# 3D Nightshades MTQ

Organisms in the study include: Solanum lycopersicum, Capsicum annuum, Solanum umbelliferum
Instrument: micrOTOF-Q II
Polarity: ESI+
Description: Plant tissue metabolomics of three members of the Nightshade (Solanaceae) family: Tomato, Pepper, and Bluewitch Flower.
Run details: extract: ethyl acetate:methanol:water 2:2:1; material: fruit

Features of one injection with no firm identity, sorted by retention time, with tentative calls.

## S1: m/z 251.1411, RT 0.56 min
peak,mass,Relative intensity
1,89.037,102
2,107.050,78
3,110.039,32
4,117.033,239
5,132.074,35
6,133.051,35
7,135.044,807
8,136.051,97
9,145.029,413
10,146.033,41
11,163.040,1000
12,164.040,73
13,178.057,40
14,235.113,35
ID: Likely Caffeoyl putrescin, NCCCCNC(=O)C=Cc1ccc(O)c(O)c1 (C13H18N2O3, [M+H]+). Class: Cinnamic acids and derivatives. Confidence 0.88.
Fragment ions: m/z 89.037 C7H5+ | m/z 107.050 C7H7O+ | m/z 117.033 C8H5O+ | m/z 135.044 C8H7O2+ (*C=Cc1ccc(O)c(O)c1) | m/z 163.040 C9H7O3+ caffeoyl acylium
Possible structures for C13H18N2O3 [M+H]+ (probability): Caffeoyl putrescin, NCCCCNC(=O)C=Cc1ccc(O)c(O)c1: 0.88 | none of these: 0.12

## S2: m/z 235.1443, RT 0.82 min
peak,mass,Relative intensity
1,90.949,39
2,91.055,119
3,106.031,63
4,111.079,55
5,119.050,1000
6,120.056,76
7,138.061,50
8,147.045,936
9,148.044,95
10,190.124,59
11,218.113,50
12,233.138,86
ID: [M+H]+ of C13H18N2O2; best candidate, uncertain: Coumaroyl putrescin, NCCCCNC(=O)C=Cc1ccc(O)cc1. Class: Cinnamic acids and derivatives. Confidence 0.57.
Fragment ions: m/z 91.055 C7H7+ | m/z 119.050 C8H7O+ | m/z 147.045 C9H7O2+ (loss of C4H12N2) | m/z 190.124 C12H16NO+ (loss of CH3NO)
Possible structures for C13H18N2O2 [M+H]+ (probability): Coumaroyl putrescin, NCCCCNC(=O)C=Cc1ccc(O)cc1: 0.57 | none of these: 0.43

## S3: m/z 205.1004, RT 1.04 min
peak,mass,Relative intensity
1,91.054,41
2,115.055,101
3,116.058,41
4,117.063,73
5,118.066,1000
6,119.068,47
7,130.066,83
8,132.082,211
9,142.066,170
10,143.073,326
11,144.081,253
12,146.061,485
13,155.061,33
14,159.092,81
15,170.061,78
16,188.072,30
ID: Likely Tryptophan, NC(Cc1c[nH]c2ccccc12)C(=O)O (C11H12N2O2, [M+H]+). Class: Indoles and derivatives. Confidence 0.72.
Fragment ions: m/z 91.054 C7H7+ | m/z 115.055 C9H7+ (loss of C2H6N2O2) | m/z 118.066 C8H8N+ (*c1c[nH]c2ccccc12) | m/z 130.066 C9H8N+ indolylmethyl (quinolinium) | m/z 132.082 C9H10N+ (*Cc1c[nH]c2ccccc12) | m/z 142.066 C10H8N+ (loss of CH5NO2) | m/z 144.081 C10H10N+ (loss of CH3NO2) | m/z 146.061 C9H8NO+ (loss of C2H5NO) | m/z 159.092 C10H11N2+ tryptophan immonium | m/z 170.061 C11H8NO+ (loss of H2O + NH3)
Possible structures for C11H12N2O2 [M+H]+ (probability): Tryptophan, NC(Cc1c[nH]c2ccccc12)C(=O)O: 0.72 | none of these: 0.28

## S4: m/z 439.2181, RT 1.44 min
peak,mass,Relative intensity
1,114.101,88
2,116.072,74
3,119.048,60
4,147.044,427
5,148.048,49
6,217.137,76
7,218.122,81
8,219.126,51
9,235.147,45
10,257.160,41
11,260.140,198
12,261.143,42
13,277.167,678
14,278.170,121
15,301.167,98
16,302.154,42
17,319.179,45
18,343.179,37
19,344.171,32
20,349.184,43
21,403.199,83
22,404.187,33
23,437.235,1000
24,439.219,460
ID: Ion C20H31N4O7+, likely [M+H]+ of C20H30N4O7; structure open. Confidence 0.75.
Fragment ions: m/z 114.101 C5H12N3+ | m/z 116.072 C5H10NO2+ | m/z 147.044 C9H7O2+ | m/z 217.137 C13H17N2O+ | m/z 257.160 C11H21N4O3+ | m/z 260.140 C14H18N3O2+ | m/z 277.167 C14H21N4O2+ | m/z 403.199 C20H27N4O5+ (loss of 2 H2O) | m/z 439.219 C20H31N4O7+ (precursor)
Possible structures for C20H30N4O7 [M+H]+ (probability): N=C(N)NCCCCNC(=O)C=Cc1ccc(OC2OC(CO)C(O)C(O)C2O)cc1 (in silico): 0.13 | none of these: 0.87

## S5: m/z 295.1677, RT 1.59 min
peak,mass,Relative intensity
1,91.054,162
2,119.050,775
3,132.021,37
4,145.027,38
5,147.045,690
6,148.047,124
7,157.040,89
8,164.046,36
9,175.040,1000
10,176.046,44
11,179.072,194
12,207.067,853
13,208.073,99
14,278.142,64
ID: Ion formula C15H23N2O4+; adduct and structure open. Confidence 0.99.
Fragment ions: m/z 91.054 C7H7+ | m/z 119.050 C8H7O+ | m/z 147.045 C9H7O2+ | m/z 157.040 C9H5N2O+ | m/z 179.072 C10H11O3+ | m/z 207.067 C11H11O4+ (loss of C4H12N2) | m/z 278.142 C15H20NO4+ (loss of NH3)

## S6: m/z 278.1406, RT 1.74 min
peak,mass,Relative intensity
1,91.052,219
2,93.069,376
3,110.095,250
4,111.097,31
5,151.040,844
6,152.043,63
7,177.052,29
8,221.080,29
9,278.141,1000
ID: Tentatively Convolidine, COc1cc(C(=O)OC2CC3CCC(C2)N3)ccc1O or a related isomer (C15H19NO4, [M+H]+). Class: Benzene and substituted derivatives. Confidence 0.62.
Fragment ions: m/z 93.069 C7H9+ | m/z 110.095 C7H12N+ | m/z 151.040 C8H7O3+ | m/z 278.141 C15H20NO4+ (precursor)
Possible structures for C15H19NO4 [M+H]+ (probability): Convolidine, COc1cc(C(=O)OC2CC3CCC(C2)N3)ccc1O: 0.29 | none of these: 0.71

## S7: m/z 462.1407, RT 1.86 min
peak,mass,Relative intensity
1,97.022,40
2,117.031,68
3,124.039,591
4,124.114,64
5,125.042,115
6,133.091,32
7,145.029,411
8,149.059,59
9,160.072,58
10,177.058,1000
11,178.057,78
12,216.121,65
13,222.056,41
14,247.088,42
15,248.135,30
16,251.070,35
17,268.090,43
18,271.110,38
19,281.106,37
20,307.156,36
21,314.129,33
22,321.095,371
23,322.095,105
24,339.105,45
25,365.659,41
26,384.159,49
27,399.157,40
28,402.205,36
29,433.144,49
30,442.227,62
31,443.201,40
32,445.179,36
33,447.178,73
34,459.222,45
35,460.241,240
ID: Ion C22H24NO10+, likely [M+H]+ of C22H23NO10; structure open. Class: Cinnamic acids and derivatives. Confidence 0.90.
Fragment ions: m/z 124.039 C6H6NO2+ | m/z 124.114 C8H14N+ | m/z 145.029 C9H5O2+ | m/z 149.059 C9H9O2+ | m/z 216.121 C10H18NO4+ | m/z 222.056 C14H8NO2+ | m/z 321.095 C16H17O7+ | m/z 322.095 C15H16NO7+ | m/z 339.105 C16H19O8+
Possible structures for C22H23NO10 [M+H]+ (probability): COc1cc(C=CC(=O)OCC2OC(OC(=O)c3cccnc3)C(O)C(O)C2O)ccc1O (in silico): 0.10 | COc1cc(C=CC(=O)OCC2OC([n+]3cccc(C(=O)[O-])c3)C(O)C(O)C2O)ccc1O (in silico): 0.06 | none of these: 0.84

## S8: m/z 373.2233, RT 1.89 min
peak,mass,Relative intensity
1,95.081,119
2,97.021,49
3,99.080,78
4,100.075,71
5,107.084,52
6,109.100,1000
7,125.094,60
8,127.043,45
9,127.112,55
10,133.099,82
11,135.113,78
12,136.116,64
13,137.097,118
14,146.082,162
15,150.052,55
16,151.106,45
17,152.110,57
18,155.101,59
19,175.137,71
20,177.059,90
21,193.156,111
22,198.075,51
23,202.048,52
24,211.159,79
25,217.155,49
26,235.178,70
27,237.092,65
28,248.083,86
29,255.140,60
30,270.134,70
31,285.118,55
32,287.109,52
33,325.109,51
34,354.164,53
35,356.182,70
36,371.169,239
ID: Tentative composition C19H33O7+. A better scan would help confirm this. Confidence 0.82.
Fragment ions: m/z 99.080 C6H11O+ | m/z 109.100 C8H13+ | m/z 127.112 C8H15O+ | m/z 137.097 C9H13O+ | m/z 255.140 C17H19O2+
Possible structures for C19H32O7 [M+H]+ (probability): CC1=CC(=O)CC(C)(C)C1CCC(C)OC1OC(CO)C(O)C(O)C1O: 0.11 | 9-Hydroxy-7-megastigmen-3-one glucoside, CC(C=CC1C(C)CC(=O)CC1(C)C)OC1OC(CO)C(O)C(O)C1O: 0.07 | Megastigm-5-en-4-one 9-glucoside, CC1=C(CCC(C)OC2OC(CO)C(O)C(O)C2O)C(C)(C)CCC1=O: 0.05 | none of these: 0.77

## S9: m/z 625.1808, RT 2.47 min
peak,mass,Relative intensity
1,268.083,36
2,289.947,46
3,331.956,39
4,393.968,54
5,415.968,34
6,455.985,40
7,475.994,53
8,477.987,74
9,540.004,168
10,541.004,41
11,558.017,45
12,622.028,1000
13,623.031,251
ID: Ion formula C28H33O16+; adduct and structure open. Some main peaks are unassigned, so the spectrum may be mixed.

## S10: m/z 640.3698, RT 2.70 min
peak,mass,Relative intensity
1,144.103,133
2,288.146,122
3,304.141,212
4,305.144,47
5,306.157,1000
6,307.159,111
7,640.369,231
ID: Tentative composition C33H54NO11+. Confidence 0.55.
Fragment ions: m/z 144.103 C7H14NO2+ | m/z 288.146 C13H22NO6+ | m/z 304.141 C13H22NO7+ | m/z 306.157 C13H24NO7+ | m/z 640.369 C33H54NO11+ (precursor)
Possible structures for C33H53NO11 [M+H]+ (probability): CC(O)(CC(=O)OCC1=CC(O)C2(C)CCC(C(C)(C)O)C2CC2OC2(C)C(=O)CC1)CC(=O)OC(CC(=O)[O-])C[N+](C)(C)C (in silico): 0.17 | none of these: 0.83

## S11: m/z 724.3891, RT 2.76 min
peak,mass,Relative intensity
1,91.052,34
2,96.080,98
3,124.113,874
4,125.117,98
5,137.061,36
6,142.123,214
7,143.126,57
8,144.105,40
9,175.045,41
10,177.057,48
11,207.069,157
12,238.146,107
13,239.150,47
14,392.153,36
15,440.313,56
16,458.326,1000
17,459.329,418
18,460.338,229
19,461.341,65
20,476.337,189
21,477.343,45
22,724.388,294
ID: Tentative composition C37H58NO13+. Confidence 0.58.
Fragment ions: m/z 96.080 C6H10N+ | m/z 124.113 C8H14N+ | m/z 142.123 C8H16NO+ | m/z 177.057 C10H9O3+ | m/z 238.146 C13H20NO3+ | m/z 458.326 C28H44NO4+ | m/z 476.337 C28H46NO5+ | m/z 724.388 C37H58NO13+ (precursor)

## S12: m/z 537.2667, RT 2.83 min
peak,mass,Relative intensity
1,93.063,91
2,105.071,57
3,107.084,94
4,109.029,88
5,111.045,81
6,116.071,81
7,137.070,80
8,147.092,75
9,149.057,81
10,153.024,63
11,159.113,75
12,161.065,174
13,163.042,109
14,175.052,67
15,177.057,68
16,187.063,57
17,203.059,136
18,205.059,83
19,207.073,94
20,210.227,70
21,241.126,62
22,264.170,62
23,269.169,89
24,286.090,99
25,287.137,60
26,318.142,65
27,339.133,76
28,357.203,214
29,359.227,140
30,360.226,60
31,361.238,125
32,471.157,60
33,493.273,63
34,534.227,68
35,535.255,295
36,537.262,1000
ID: Tentative composition C26H42NaO10+. A better scan would help confirm this.

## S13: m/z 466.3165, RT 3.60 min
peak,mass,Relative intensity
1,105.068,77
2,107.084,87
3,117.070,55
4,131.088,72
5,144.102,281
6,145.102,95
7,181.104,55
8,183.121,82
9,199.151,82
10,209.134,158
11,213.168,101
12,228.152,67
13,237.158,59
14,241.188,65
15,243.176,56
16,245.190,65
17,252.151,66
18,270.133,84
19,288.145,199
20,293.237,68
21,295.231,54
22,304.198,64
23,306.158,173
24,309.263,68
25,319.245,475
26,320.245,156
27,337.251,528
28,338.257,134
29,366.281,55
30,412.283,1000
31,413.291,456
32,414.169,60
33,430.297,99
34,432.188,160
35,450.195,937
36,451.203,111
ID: Tentatively glycocholic acid, CC(CCC(=O)NCC(=O)O)C1CCC2C3C(O)CC4CC(O)CCC4(C)C3CC(O)C12C or a related isomer (C26H43NO6, [M+H]+). Class: Steroids and steroid derivatives. Confidence 0.68.
Fragment ions: m/z 105.068 C8H9+ | m/z 107.084 C8H11+ | m/z 117.070 C9H9+ | m/z 144.102 C7H14NO2+ | m/z 145.102 C11H13+ | m/z 181.104 C14H13+ | m/z 199.151 C15H19+ | m/z 209.134 C16H17+ | m/z 243.176 C17H23O+ | m/z 245.190 C17H25O+ | m/z 270.133 C13H20NO5+ | m/z 288.145 C13H22NO6+ | m/z 295.231 C18H31O3+ | m/z 320.245 C16H34NO5+ | m/z 337.251 C24H33O+ | m/z 366.281 C25H36NO+ | m/z 413.291 C23H41O6+ (loss of C3H3N) | m/z 430.297 C26H40NO4+ (loss of 2 H2O)

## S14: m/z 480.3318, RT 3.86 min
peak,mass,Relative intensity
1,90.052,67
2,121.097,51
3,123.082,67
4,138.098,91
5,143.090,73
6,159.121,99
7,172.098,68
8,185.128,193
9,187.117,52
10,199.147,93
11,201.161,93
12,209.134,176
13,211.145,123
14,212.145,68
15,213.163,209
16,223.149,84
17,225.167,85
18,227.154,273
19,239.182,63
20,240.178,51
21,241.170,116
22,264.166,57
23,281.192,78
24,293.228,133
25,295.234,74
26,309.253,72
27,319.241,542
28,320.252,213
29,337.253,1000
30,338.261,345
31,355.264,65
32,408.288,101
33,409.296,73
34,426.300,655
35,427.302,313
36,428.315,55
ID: [M+H]+ of C27H45NO6; probably Ala-CA, CC(NC(=O)CCC(C)C1CCC2C3C(O)CC4CC(O)CCC4(C)C3CC(O)C12C)C(=O)O or a near isomer. Class: Steroids and steroid derivatives. A better scan would help confirm this. Confidence 0.71.
Fragment ions: m/z 123.082 C8H11O+ | m/z 172.098 C8H14NO3+ | m/z 199.147 C15H19+ | m/z 209.134 C16H17+ | m/z 212.145 C15H18N+ | m/z 213.163 C16H21+ | m/z 223.149 C17H19+ | m/z 225.167 C17H21+ | m/z 239.182 C18H23+ | m/z 240.178 C17H22N+ | m/z 319.241 C24H31+ | m/z 337.253 C24H33O+ | m/z 355.264 C24H35O2+ | m/z 409.296 C24H41O5+ (loss of C3H5NO) | m/z 426.300 C27H40NO3+ (loss of 3 H2O)
Possible structures for C27H45NO6 [M+H]+ (probability): Ala-CA, CC(NC(=O)CCC(C)C1CCC2C3C(O)CC4CC(O)CCC4(C)C3CC(O)C12C)C(=O)O: 0.32 | Cholylsarcosine, CC(CCC(=O)N(C)CC(=O)O)C1CCC2C3C(O)CC4CC(O)CCC4(C)C3CC(O)C12C: 0.10 | CC(CCC(=O)NCCC(=O)O)C1CCC2C3C(O)CC4CC(O)CCC4(C)C3CC(O)C12C: 0.07 | none of these: 0.51

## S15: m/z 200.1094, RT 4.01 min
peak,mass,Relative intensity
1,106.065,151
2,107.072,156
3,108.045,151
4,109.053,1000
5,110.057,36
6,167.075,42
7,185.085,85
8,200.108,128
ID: Tentatively 3-(4-methylanilino)phenol, Cc1ccc(Nc2cccc(O)c2)cc1 or a related isomer (C13H13NO, [M+H]+). Class: Benzene and substituted derivatives. Confidence 0.51.
Fragment ions: m/z 106.065 C7H8N+ (loss of C6H6O) | m/z 108.045 C6H6NO+ (loss of C7H8) | m/z 200.108 C13H14NO+ (precursor)
